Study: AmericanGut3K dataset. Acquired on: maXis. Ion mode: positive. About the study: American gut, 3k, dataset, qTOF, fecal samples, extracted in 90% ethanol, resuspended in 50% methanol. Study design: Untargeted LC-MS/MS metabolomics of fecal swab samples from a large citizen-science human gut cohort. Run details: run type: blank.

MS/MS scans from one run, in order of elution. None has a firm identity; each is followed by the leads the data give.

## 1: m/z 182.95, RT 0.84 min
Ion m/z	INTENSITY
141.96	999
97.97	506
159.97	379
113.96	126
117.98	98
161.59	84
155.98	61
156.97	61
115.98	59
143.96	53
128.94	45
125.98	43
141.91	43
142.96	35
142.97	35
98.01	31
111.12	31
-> Reads as inorganic or metal-containing ion. This scan alone may not settle the call.

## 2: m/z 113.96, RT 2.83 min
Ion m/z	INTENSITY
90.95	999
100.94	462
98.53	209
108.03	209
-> Reads as inorganic or metal-containing ion. This scan alone may not settle the call.

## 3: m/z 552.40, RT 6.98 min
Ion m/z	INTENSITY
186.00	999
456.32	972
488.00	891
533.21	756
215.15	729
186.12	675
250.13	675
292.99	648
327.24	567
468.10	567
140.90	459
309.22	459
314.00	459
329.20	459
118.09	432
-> Ion formula probably C28H56NO9+. The selected precursor is its M+2 isotope peak.

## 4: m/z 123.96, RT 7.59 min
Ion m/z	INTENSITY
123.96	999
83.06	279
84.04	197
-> Reads as inorganic or metal-containing ion. This scan alone may not settle the call.

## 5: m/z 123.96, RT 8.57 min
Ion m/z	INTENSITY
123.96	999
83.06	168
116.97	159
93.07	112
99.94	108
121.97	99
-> Reads as inorganic or metal-containing ion. This scan alone may not settle the call.
